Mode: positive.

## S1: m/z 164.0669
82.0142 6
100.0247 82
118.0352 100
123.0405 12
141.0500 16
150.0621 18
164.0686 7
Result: Likely magnesium adduct ion: MgC6H10N3O+. Estimated probability 0.56. Retention 439 s.

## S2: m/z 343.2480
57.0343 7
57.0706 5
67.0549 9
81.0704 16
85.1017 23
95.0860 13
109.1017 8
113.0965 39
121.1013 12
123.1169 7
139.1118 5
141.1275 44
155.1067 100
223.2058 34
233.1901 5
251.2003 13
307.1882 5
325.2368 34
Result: Tentatively the lipid MG 16:2;O (C19H34O5, [M+H]+). Estimated probability 0.55. Retention 517 s.
Annotated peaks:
57.0343 C3H5O+
57.0706 C4H9+
67.0549 C5H7+
81.0704 C6H9+
85.1017 C6H13+
95.0860 C7H11+
109.1017 C8H13+
113.0965 C7H13O+
121.1013 C9H13+
123.1169 C9H15+
139.1118 C9H15O+
141.1275 C9H17O+
155.1067 C9H15O2+
223.2058 C15H27O+
233.1901 C16H25O+
251.2003 C16H27O2+ loss of C3H8O3

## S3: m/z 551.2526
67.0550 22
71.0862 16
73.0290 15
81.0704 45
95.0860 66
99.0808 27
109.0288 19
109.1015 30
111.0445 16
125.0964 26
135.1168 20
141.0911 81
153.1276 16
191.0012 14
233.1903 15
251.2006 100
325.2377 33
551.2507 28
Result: By mass alone: 153.1276 C10H17O+, 141.0911 C8H13O2+, 135.1168 C10H15+, 125.0964 C8H13O+, 111.0445 C6H7O2+, 109.1015 C8H13+, 109.0288 C6H5O2+, 99.0808 C6H11O+, 95.0860 C7H11+, 81.0704 C6H9+, 73.0290 C3H5O2+, 71.0862 C5H11+, 67.0550 C5H7+. Candidate ion formulas, none certain: C25H43O11S+ (100% of fragment height). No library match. Retention 470 s.

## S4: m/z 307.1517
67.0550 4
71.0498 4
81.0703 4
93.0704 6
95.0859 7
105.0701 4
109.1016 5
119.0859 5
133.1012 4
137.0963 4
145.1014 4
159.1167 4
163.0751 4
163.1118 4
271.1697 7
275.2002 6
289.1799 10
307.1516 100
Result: Best ion formula, uncertain: C15H24NaO5+. Estimated probability 0.68. Retention 509 s.
Annotated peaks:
67.0550 C5H7+
71.0498 C4H7O+
81.0703 C6H9+
93.0704 C7H9+
95.0859 C7H11+
105.0701 C8H9+
109.1016 C8H13+
119.0859 C9H11+
133.1012 C10H13+
137.0963 C9H13O+
145.1014 C11H13+
159.1167 C12H15+
163.0751 C10H11O2+
163.1118 C11H15O+
307.1516 C15H24NaO5+ precursor

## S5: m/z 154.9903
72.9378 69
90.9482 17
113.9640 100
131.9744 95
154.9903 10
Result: Reads as inorganic or metal-containing ion. Estimated probability 0.80. Retention 484 s.

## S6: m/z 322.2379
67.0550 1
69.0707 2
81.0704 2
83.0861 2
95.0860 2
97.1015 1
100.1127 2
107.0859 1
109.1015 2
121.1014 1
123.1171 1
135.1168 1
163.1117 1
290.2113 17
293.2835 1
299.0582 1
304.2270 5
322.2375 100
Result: Ion formula C19H32NO3+; adduct and structure open. Retention 468 s.

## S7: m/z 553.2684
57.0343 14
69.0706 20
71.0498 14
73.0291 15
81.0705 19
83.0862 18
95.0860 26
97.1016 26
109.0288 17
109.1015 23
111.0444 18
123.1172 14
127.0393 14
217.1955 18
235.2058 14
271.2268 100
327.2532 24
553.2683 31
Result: Best ion formula, uncertain: C25H45O11S+. Another ion of the same compound would help confirm this. Estimated probability 0.85. Retention 486 s.
Annotated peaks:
57.0343 C3H5O+
69.0706 C5H9+
71.0498 C4H7O+
73.0291 C3H5O2+
81.0705 C6H9+
83.0862 C6H11+
95.0860 C7H11+
97.1016 C7H13+
109.0288 C6H5O2+
109.1015 C8H13+
111.0444 C6H7O2+
123.1172 C9H15+
127.0393 C6H7O3+
217.1955 C16H25+
235.2058 C16H27O+
271.2268 C16H31O3+
327.2532 C19H35O4+
553.2683 C25H45O11S+ precursor

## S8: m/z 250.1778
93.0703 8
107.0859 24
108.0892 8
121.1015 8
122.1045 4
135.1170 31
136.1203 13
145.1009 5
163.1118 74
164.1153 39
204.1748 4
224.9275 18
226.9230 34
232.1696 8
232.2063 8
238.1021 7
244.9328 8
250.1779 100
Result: Tentatively 1-(heptan-2-ylamino)cyclopentane-1-carboxylic acid, CCCCCC(C)NC1(C(=O)O)CCCC1 (C13H25NO2, [M+Na]+). Another ion of the same compound would help confirm this. Estimated probability 0.50. Retention 461 s.
Annotated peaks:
93.0703 C7H9+
107.0859 C8H11+
121.1015 C9H13+
135.1170 C10H15+
145.1009 C11H13+
163.1118 C11H15O+ loss of C2H10NNaO
250.1779 C13H25NNaO2+ precursor

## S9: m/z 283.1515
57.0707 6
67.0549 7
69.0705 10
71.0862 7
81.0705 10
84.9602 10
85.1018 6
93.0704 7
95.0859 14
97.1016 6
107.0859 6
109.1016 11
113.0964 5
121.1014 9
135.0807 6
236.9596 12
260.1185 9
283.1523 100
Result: Best ion formula, uncertain: C13H24NaO5+. Another ion of the same compound would help confirm this. Estimated probability 0.87. Retention 474 s.
Annotated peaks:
57.0707 C4H9+
67.0549 C5H7+
69.0705 C5H9+
71.0862 C5H11+
81.0705 C6H9+
85.1018 C6H13+
93.0704 C7H9+
95.0859 C7H11+
97.1016 C7H13+
107.0859 C8H11+
109.1016 C8H13+
113.0964 C7H13O+
121.1014 C9H13+
135.0807 C9H11O+
283.1523 C13H24NaO5+ precursor

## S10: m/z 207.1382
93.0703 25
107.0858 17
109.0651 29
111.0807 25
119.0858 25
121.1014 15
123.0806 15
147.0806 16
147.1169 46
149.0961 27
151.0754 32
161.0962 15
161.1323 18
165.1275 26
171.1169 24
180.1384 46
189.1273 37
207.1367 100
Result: Mass differences fit H2O to 189.1273, C2H2O to 165.1275, C4H8 to 151.0754, C2H4O2 to 147.1169. By mass alone: 165.1275 C11H17O+, 161.0962 C11H13O+, 149.0961 C10H13O+, 147.1169 C11H15+, 147.0806 C10H11O+, 123.0806 C8H11O+, 121.1014 C9H13+, 119.0858 C9H11+, 111.0807 C7H11O+, 109.0651 C7H9O+, 107.0858 C8H11+, 93.0703 C7H9+. No formula scored well. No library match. Retention 506 s.

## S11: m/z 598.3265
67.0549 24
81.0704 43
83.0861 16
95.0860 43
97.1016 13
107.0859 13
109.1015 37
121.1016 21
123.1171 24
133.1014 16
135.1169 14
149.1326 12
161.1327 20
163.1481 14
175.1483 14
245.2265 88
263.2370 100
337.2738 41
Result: Tentatively the lipid SQMG 18:2 (C27H48O11S, [M+NH4]+). Estimated probability 0.57. Retention 530 s.
Annotated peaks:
67.0549 C5H7+
81.0704 C6H9+
83.0861 C6H11+
95.0860 C7H11+
97.1016 C7H13+
107.0859 C8H11+
109.1015 C8H13+
121.1016 C9H13+
123.1171 C9H15+
133.1014 C10H13+
135.1169 C10H15+
149.1326 C11H17+
161.1327 C12H17+
163.1481 C12H19+
175.1483 C13H19+
245.2265 C18H29+
263.2370 C18H31O+
337.2738 C21H37O3+

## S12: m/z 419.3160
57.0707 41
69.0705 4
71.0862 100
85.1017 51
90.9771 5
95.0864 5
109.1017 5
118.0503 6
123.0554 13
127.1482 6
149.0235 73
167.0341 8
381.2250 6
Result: C26H43O4+; most likely C26H42O4 as [M+H]+. No structure assigned. Likely class: Benzene and substituted derivatives. Estimated probability 0.96. Retention 447 s.
Annotated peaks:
57.0707 C4H9+
69.0705 C5H9+
71.0862 C5H11+
85.1017 C6H13+
95.0864 C7H11+
109.1017 C8H13+
127.1482 C9H19+
149.0235 C8H5O3+
167.0341 C8H7O4+
Structure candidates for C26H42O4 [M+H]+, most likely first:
Diisononyl phthalate, CC(C)CCCCCCOC(=O)c1ccccc1C(=O)OCCCCCCC(C)C (30%)
Bis(3,5,5-trimethylhexyl) phthalate, CC(CCOC(=O)c1ccccc1C(=O)OCCC(C)CC(C)(C)C)CC(C)(C)C (4%)
something else (66%)

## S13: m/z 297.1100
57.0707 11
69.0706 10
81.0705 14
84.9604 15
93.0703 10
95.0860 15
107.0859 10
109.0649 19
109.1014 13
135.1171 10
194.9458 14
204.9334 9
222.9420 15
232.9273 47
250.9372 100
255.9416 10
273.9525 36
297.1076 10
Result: Best ion formula, uncertain: C13H22KO5+. Another ion of the same compound would help confirm this. Much of the strong signal is not assigned to this ion. Retention 428 s.

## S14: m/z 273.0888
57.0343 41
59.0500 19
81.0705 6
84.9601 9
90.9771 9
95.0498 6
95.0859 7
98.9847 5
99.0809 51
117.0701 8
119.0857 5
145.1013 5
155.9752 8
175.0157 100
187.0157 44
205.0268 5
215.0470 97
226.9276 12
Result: Best ion formula, uncertain: C12H18O5P+. A better scan would help confirm this. Estimated probability 0.69. Retention 448 s.
Annotated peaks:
57.0343 C3H5O+
59.0500 C3H7O+
81.0705 C6H9+
95.0498 C6H7O+
95.0859 C7H11+
98.9847 H4O4P+
99.0809 C6H11O+
117.0701 C9H9+
119.0857 C9H11+
145.1013 C11H13+
175.0157 C6H8O4P+ loss of C6H10O
187.0157 C7H8O4P+ loss of C5H10O
205.0268 C7H10O5P+ loss of C5H8
215.0470 C9H12O4P+ loss of C3H6O

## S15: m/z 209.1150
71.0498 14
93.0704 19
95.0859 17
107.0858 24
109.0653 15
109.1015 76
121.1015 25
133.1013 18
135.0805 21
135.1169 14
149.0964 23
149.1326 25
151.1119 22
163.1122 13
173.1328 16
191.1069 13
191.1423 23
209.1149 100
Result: Best ion formula, uncertain: C10H18NaO3+. A better scan would help confirm this. Estimated probability 0.86. Retention 432 s.
Annotated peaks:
71.0498 C4H7O+
93.0704 C7H9+
95.0859 C7H11+
107.0858 C8H11+
109.0653 C7H9O+
109.1015 C8H13+
121.1015 C9H13+ loss of CH5NaO3
133.1013 C10H13+ loss of H5NaO3
135.0805 C9H11O+ loss of CH7NaO2
135.1169 C10H15+ loss of H3NaO3
149.0964 C10H13O+ loss of H5NaO2
151.1119 C10H15O+ loss of H3NaO2
209.1149 C10H18NaO3+ precursor

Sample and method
Source given for the study: environmental samples
Preparation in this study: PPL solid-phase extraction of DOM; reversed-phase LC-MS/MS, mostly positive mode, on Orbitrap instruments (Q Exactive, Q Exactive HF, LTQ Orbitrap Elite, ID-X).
Method: laboratory 7
Material: algae extract
Extract: PPL solid-phase extraction
Study: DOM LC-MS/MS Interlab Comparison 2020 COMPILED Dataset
